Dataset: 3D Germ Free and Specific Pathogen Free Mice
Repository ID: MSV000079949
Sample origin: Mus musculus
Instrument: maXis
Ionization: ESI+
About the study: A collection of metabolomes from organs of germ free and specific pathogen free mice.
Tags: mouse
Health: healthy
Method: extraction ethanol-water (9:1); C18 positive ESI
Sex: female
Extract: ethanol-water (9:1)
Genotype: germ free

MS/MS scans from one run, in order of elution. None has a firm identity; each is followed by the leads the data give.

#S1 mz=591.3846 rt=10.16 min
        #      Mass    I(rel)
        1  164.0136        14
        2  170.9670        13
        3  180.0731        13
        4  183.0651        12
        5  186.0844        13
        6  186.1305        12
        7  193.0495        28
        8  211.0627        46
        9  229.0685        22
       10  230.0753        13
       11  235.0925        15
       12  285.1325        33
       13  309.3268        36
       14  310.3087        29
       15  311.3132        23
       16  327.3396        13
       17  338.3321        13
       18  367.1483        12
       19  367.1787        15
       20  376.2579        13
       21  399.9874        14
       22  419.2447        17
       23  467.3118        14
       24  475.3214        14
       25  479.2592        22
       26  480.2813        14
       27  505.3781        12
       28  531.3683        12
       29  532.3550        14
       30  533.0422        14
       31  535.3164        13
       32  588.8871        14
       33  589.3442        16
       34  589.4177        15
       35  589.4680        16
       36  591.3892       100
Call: Best ion formula, uncertain: C34H55O8+. This scan alone may not settle the call. Much of the strong signal is not assigned to this ion.

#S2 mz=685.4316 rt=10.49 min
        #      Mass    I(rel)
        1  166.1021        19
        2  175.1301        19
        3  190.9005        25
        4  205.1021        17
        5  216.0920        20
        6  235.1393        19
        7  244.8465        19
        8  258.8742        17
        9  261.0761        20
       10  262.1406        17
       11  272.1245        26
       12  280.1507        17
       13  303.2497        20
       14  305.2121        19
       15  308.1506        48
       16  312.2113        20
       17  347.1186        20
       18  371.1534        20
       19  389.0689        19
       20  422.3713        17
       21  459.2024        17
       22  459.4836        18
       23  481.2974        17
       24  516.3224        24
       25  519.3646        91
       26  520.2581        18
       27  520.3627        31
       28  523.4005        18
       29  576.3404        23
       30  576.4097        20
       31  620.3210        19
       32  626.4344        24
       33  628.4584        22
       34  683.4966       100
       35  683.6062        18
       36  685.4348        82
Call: Best ion formula, uncertain: C42H63NaO4P+. Another ion of the same compound would help confirm this.

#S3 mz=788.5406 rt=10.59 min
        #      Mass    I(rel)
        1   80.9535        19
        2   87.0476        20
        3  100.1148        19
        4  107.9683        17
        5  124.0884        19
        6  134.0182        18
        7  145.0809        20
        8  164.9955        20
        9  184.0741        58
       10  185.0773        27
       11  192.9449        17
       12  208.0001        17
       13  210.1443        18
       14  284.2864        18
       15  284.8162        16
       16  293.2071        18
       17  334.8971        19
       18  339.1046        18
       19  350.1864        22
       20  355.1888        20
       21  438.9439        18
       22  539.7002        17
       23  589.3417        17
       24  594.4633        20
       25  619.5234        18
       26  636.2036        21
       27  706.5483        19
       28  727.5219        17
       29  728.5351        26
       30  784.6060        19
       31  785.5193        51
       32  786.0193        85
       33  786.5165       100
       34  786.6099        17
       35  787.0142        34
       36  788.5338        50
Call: Best ion formula, uncertain: C42H79NO10P+.

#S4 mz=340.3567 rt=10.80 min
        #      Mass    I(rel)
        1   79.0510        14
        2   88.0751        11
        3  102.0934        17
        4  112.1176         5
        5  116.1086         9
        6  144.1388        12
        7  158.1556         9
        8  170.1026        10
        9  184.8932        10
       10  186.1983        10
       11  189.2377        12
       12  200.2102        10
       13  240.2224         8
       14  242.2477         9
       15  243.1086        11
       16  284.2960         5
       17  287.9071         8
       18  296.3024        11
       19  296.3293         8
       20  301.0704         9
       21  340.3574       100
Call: Best ion formula, uncertain: C22H46NO+.

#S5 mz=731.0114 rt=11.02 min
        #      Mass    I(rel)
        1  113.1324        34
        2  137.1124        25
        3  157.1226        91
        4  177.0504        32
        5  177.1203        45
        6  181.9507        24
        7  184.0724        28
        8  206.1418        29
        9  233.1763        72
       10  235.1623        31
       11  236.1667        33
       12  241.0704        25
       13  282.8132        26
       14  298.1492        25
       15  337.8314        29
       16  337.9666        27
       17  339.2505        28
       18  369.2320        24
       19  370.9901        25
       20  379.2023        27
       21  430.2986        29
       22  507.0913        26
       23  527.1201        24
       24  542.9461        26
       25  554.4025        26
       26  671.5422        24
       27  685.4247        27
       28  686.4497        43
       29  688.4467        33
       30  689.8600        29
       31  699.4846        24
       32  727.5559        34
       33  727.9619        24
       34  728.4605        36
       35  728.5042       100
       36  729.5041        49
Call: By mass alone: 157.1226 C9H17O2+, 113.1324 C8H17+.

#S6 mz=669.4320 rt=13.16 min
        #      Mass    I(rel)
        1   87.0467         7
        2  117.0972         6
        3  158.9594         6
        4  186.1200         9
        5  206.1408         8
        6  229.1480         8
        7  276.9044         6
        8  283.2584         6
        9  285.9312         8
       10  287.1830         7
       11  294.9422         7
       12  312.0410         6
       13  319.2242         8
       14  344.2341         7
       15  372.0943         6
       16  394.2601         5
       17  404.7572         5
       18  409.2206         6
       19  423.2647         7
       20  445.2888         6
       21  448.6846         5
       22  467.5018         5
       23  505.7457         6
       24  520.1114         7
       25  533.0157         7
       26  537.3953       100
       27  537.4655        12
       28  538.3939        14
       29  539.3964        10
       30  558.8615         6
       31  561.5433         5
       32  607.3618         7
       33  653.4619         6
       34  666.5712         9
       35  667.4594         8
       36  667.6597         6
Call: Best ion formula, uncertain: C38H62NaO8+. Confidence 0.61.
Annotated peaks: 287.1830 C13H28NaO5+; 319.2242 C18H32NaO3+; 537.3953 C35H53O4+; 539.3964 C31H55O7+
